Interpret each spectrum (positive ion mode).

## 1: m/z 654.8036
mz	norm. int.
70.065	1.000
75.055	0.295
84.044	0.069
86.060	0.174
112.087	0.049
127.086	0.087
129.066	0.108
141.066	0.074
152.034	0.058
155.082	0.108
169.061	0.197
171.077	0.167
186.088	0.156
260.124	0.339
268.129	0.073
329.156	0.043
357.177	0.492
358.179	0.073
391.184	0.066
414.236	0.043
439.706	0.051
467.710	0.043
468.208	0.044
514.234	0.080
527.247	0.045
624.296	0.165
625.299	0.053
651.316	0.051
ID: By mass alone: 171.077 C7H11N2O3+, 169.061 C7H9N2O3+, 141.066 C6H9N2O2+, 129.066 C5H9N2O2+, 127.086 C6H11N2O+, 86.060 C4H8NO+, 84.044 C4H6NO+, 75.055 C2H7N2O+, 70.065 C4H8N+. Formula: undetermined. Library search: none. The spectrum may be mixed. tR 174 s. Energy setting: 30.

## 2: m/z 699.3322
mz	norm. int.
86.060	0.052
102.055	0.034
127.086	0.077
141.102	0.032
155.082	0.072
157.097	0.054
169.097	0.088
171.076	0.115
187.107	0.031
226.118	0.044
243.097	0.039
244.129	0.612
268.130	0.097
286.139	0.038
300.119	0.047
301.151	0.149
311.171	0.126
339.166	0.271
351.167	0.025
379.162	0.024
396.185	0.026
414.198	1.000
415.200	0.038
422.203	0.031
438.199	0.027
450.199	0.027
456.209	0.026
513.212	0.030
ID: By mass alone: 171.076 C7H11N2O3+, 169.097 C8H13N2O2+, 157.097 C7H13N2O2+, 155.082 C7H11N2O2+, 127.086 C6H11N2O+, 86.060 C4H8NO+. Formula: undetermined. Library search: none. tR 168 s. Energy setting: 30.

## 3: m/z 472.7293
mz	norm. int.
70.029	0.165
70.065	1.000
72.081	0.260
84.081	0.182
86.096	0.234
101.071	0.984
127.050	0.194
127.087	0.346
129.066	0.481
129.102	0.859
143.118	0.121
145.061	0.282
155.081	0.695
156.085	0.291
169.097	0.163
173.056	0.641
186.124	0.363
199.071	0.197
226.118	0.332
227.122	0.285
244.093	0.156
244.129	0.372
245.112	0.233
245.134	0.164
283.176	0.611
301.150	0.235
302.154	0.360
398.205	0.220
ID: By mass alone: 173.056 C6H9N2O4+, 169.097 C8H13N2O2+, 155.081 C7H11N2O2+, 145.061 C5H9N2O3+, 143.118 C7H15N2O+, 129.102 C6H13N2O+, 129.066 C5H9N2O2+, 127.087 C6H11N2O+, 127.050 C5H7N2O2+, 101.071 C4H9N2O+, 86.096 C5H12N+, 84.081 C5H10N+, 72.081 C4H10N+, 70.065 C4H8N+, 70.029 C3H4NO+. Formula: undetermined. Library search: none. The spectrum may be mixed. tR 172 s. Energy setting: 30.

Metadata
Species: Lacticaseibacillus casei
Acquired on: Thermo Orbitrap Exploris 120
Sample: material: bacterial cells; time: 2 hours; genotype: evolved strain; medium: MRS; method: positive ion mode, reversed phase; treatment: hydrogen peroxide oxidative stress; dose: 1.5 mM
Project: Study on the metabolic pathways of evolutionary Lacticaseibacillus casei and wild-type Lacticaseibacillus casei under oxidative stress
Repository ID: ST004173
